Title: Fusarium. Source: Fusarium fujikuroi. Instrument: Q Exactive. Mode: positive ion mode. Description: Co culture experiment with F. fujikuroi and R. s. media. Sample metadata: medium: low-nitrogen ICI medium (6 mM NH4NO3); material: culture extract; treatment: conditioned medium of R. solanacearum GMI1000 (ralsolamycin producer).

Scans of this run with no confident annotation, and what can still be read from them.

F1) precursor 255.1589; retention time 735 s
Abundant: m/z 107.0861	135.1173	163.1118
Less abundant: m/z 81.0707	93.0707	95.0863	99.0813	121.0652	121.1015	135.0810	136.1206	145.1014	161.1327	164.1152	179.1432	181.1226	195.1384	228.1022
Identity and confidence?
Likely formula C14H22O4 ([M+H]+, ion C14H23O4+).
Annotated peaks: m/z 195.1384 C12H19O2+ loss of C2H4O2; m/z 181.1226 C11H17O2+ loss of C3H6O2; m/z 179.1432 C12H19O+ loss of C2H4O3; m/z 163.1118 C11H15O+ loss of C3H8O3; m/z 161.1327 C12H17+ loss of C2H6O4; m/z 145.1014 C11H13+; m/z 135.1173 C10H15+; m/z 121.1015 C9H13+; m/z 107.0861 C8H11+; m/z 99.0813 C6H11O+; m/z 95.0863 C7H11+; m/z 93.0707 C7H9+; m/z 81.0707 C6H9+

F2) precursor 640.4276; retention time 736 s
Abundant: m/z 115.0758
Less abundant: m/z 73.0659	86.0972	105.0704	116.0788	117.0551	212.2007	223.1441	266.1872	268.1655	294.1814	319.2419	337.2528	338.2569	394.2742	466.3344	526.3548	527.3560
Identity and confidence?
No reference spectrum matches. No formula scored well. Fragments with one fitting formula: 117.0551 C5H9O3+, 115.0758 C6H11O2+, 105.0704 C8H9+, 86.0972 C5H12N+, 73.0659 C4H9O+.

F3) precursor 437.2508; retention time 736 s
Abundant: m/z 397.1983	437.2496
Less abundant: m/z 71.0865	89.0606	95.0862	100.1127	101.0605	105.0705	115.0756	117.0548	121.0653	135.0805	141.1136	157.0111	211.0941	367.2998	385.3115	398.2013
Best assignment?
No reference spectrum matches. No formula scored well. Fragments with one fitting formula: 141.1136 C6H13N4+, 117.0548 C5H9O3+, 105.0705 C8H9+, 101.0605 C5H9O2+, 100.1127 C6H14N+, 95.0862 C7H11+, 89.0606 C4H9O2+, 71.0865 C5H11+.

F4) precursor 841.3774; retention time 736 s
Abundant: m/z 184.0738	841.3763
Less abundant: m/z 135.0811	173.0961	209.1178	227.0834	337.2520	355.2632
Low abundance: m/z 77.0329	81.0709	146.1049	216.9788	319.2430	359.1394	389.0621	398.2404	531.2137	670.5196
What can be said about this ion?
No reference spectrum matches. No formula scored well. Fragments with one fitting formula: 81.0709 C6H9+.

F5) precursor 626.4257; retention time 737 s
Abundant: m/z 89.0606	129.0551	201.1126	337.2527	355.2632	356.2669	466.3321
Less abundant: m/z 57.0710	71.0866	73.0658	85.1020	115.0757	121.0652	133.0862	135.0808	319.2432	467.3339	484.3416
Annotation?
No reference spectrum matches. No formula scored well. Fragments with one fitting formula: 129.0551 C6H9O3+, 89.0606 C4H9O2+, 85.1020 C6H13+, 73.0658 C4H9O+, 71.0866 C5H11+.

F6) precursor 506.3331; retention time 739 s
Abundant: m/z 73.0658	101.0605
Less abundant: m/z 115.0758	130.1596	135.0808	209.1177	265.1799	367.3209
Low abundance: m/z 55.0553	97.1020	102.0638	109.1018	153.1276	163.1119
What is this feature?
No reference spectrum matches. Formula candidates: C25H48NO9+ 0.43. Fragments with one fitting formula: 130.1596 C8H20N+, 115.0758 C6H11O2+, 101.0605 C5H9O2+, 73.0658 C4H9O+.

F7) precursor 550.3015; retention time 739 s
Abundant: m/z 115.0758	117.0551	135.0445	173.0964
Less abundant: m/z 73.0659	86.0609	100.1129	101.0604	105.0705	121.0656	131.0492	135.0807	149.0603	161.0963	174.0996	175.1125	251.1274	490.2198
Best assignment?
Best ion formula, uncertain: C29H44NO9+.
Annotated peaks: m/z 251.1274 C14H19O4+; m/z 175.1125 C12H15O+; m/z 173.0964 C12H13O+; m/z 161.0963 C11H13O+; m/z 149.0603 C9H9O2+; m/z 135.0445 C8H7O2+; m/z 131.0492 C9H7O+; m/z 117.0551 C5H9O3+; m/z 115.0758 C6H11O2+; m/z 105.0705 C8H9+; m/z 101.0604 C5H9O2+; m/z 73.0659 C4H9O+

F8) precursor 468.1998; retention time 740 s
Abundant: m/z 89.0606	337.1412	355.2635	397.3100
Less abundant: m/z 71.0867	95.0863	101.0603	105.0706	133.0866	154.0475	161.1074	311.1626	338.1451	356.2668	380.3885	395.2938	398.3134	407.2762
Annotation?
Best ion formula, uncertain: C24H31NNaO7+. This scan alone may not settle the call. Some main peaks are unassigned, so the spectrum may be mixed.

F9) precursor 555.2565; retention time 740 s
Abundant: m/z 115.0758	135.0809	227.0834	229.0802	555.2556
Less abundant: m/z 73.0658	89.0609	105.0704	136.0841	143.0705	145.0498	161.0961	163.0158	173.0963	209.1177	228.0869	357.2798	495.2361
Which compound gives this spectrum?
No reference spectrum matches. No formula scored well. Precursor loses C2H4O2 to 495.2361. Fragments with one fitting formula: 115.0758 C6H11O2+, 105.0704 C8H9+, 89.0609 C4H9O2+, 73.0658 C4H9O+.

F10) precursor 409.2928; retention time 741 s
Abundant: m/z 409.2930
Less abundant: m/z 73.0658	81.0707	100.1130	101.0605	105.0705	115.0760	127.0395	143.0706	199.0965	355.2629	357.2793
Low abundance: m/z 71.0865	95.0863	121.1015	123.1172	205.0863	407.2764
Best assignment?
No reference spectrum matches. No formula scored well. Precursor loses 3 H2O to 355.2629. Fragments with one fitting formula: 127.0395 C6H7O3+, 123.1172 C9H15+, 121.1015 C9H13+, 115.0760 C6H11O2+, 105.0705 C8H9+, 101.0605 C5H9O2+, 100.1130 C6H14N+, 95.0863 C7H11+, 81.0707 C6H9+, 73.0658 C4H9O+, 71.0865 C5H11+.

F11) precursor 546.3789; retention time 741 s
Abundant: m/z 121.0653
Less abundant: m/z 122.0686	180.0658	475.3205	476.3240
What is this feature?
Tentatively COc1ccc(COC(=O)CCC(C)C2CCC3C4C(O)CC5CC(O)CCC5(C)C4CC(O)C23C)cc1 or a related isomer (C32H48O6, [M+NH4]+). Likely class: Steroids and steroid derivatives.
Ranked candidates for C32H48O6 [M+NH4]+: 0.12 COc1ccc(COC(=O)CCC(C)C2CCC3C4C(O)CC5CC(O)CCC5(C)C4CC(O)C23C)cc1; 0.88 something else
Annotated peaks: m/z 475.3205 C32H43O3+ loss of H9NO3; m/z 180.0658 C9H10NO3+

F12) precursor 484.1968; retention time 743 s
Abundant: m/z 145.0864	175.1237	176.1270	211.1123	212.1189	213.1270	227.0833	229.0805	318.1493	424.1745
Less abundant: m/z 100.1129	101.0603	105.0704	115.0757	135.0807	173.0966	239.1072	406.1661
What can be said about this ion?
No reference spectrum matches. No formula scored well. Fragments with one fitting formula: 105.0704 C8H9+, 101.0603 C5H9O2+, 100.1129 C6H14N+.

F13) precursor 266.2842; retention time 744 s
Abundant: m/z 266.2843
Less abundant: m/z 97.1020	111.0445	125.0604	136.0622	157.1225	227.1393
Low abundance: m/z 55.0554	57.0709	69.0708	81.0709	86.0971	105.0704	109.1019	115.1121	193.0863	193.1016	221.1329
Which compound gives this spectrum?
Best ion formula, uncertain: C18H36N+.

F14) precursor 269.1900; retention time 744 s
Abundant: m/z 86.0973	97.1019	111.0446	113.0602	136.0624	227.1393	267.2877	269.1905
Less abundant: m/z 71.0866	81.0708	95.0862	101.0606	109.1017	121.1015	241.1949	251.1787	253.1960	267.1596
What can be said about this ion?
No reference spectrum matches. No formula scored well. Precursor loses CO to 241.1949. Fragments with one fitting formula: 121.1015 C9H13+, 109.1017 C8H13+, 97.1019 C7H13+, 95.0862 C7H11+, 81.0708 C6H9+, 71.0866 C5H11+.

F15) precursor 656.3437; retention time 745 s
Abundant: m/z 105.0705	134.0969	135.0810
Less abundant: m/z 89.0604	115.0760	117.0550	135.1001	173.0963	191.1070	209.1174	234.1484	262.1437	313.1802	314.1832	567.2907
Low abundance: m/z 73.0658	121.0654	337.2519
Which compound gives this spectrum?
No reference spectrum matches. Formula candidates: C36H50NO10+ 0.38. Fragments with one fitting formula: 134.0969 C9H12N+, 117.0550 C5H9O3+, 115.0760 C6H11O2+, 105.0705 C8H9+, 89.0604 C4H9O2+.

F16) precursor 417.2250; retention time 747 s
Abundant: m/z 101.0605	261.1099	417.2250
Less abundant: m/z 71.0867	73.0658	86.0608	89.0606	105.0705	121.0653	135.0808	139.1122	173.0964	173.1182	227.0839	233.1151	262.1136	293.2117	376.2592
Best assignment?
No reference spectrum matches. No formula scored well. Fragments with one fitting formula: 173.1182 C9H17O3+, 139.1122 C9H15O+, 105.0705 C8H9+, 101.0605 C5H9O2+, 89.0606 C4H9O2+, 86.0608 C4H8NO+, 73.0658 C4H9O+.

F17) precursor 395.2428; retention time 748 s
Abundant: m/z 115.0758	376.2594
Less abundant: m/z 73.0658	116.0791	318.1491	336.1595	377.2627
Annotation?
Best ion formula, uncertain: C22H35O6+.
Ranked candidates for C22H34O6 [M+H]+: 0.17 COC(=O)CCCCOc1cccc(CCCCCCO)c1CCC(=O)OC; 0.13 COC(=O)CCCCOc1ccccc1CC(CCCCCCO)C(=O)OC; 0.04 CCOC(=O)C(C)(C)C(CC1CC(CC)OC(c2ccccc2)O1)OCOC; 0.66 something else
Annotated peaks: m/z 115.0758 C6H11O2+; m/z 73.0658 C4H9O+

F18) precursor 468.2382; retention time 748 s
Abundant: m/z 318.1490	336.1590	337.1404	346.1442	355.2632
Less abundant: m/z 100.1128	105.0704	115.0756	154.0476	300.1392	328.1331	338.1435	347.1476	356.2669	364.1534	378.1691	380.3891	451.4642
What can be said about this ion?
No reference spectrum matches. No formula scored well. Fragments with one fitting formula: 105.0704 C8H9+, 100.1128 C6H14N+.

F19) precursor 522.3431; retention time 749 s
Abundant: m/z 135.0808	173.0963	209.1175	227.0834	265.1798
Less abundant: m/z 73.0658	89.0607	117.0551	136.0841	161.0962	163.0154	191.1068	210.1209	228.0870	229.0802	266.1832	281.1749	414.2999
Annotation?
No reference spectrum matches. No formula scored well. Fragments with one fitting formula: 117.0551 C5H9O3+, 89.0607 C4H9O2+, 73.0658 C4H9O+.

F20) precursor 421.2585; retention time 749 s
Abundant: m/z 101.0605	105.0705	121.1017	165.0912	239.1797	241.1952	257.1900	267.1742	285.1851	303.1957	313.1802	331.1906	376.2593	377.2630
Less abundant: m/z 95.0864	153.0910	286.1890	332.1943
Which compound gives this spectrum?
Ion formula C24H37O6+; adduct and structure open.
Annotated peaks: m/z 331.1906 C20H27O4+ loss of C4H10O2; m/z 303.1957 C19H27O3+; m/z 285.1851 C19H25O2+; m/z 257.1900 C18H25O+; m/z 241.1952 C18H25+; m/z 239.1797 C18H23+; m/z 165.0912 C10H13O2+; m/z 153.0910 C9H13O2+; m/z 121.1017 C9H13+; m/z 105.0705 C8H9+; m/z 101.0605 C5H9O2+; m/z 95.0864 C7H11+

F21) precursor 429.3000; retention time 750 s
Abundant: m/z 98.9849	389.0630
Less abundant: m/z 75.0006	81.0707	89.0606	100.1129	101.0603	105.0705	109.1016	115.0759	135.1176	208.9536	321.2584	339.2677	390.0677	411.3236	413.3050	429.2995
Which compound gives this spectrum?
Best ion formula, uncertain: C27H41O4+. Some main peaks are unassigned, so the spectrum may be mixed.

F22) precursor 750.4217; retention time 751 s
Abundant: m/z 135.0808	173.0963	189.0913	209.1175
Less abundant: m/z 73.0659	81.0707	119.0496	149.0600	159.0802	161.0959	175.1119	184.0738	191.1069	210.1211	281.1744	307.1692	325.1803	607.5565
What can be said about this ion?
Tentatively CC(C)(c1ccc(OCC(O)CO)cc1)c1ccc(OCC(O)CCCC(O)COc2ccc(C(C)(C)c3ccc(OCC(O)CO)cc3)cc2)cc1 or a related isomer (C43H56O10, [M+NH4]+). Likely class: Benzene and substituted derivatives.
Annotated peaks: m/z 325.1803 C21H25O3+; m/z 307.1692 C21H23O2+; m/z 281.1744 C16H25O4+; m/z 209.1175 C12H17O3+; m/z 191.1069 C12H15O2+; m/z 189.0913 C12H13O2+; m/z 184.0738 C9H12O4+•; m/z 175.1119 C12H15O+; m/z 173.0963 C12H13O+; m/z 161.0959 C11H13O+; m/z 159.0802 C11H11O+; m/z 149.0600 C9H9O2+; m/z 119.0496 C8H7O+; m/z 81.0707 C6H9+; m/z 73.0659 C4H9O+

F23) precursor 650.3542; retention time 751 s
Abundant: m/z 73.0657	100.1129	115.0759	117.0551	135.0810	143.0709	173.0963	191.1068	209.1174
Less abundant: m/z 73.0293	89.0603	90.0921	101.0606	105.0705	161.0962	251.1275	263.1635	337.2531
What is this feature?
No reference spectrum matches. Formula candidates: C34H52NO11+ 0.45. Fragments with one fitting formula: 143.0709 C7H11O3+, 117.0551 C5H9O3+, 115.0759 C6H11O2+, 105.0705 C8H9+, 101.0606 C5H9O2+, 100.1129 C6H14N+, 90.0921 C4H12NO+, 89.0603 C4H9O2+, 73.0657 C4H9O+, 73.0293 C3H5O2+.

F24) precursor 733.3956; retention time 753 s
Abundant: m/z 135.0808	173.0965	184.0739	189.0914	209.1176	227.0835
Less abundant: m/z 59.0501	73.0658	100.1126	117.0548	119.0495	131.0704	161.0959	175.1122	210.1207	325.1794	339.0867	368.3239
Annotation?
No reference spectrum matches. No formula scored well. Fragments with one fitting formula: 117.0548 C5H9O3+, 100.1126 C6H14N+, 73.0658 C4H9O+, 59.0501 C3H7O+.

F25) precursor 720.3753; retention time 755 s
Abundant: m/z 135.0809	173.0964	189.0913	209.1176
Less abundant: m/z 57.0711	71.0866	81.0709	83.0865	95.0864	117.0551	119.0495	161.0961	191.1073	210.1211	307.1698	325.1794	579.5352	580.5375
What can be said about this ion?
Likely formula C41H50O10 ([M+NH4]+, ion C41H54NO10+). Likely class: Benzene and substituted derivatives.
Ranked candidates for C41H50O10 [M+NH4]+: 0.13 CC(=O)OCC(O)COc1ccc(C(C)(C)c2ccc(OCC(O)COc3ccc(C(C)(C)c4ccc(OCC(O)CO)cc4)cc3)cc2)cc1 (in silico); 0.87 something else
Annotated peaks: m/z 325.1794 C21H25O3+; m/z 307.1698 C21H23O2+; m/z 209.1176 C12H17O3+; m/z 191.1073 C12H15O2+; m/z 189.0913 C12H13O2+; m/z 173.0964 C12H13O+; m/z 161.0961 C11H13O+; m/z 119.0495 C8H7O+; m/z 117.0551 C5H9O3+; m/z 95.0864 C7H11+; m/z 83.0865 C6H11+; m/z 81.0709 C6H9+; m/z 71.0866 C5H11+
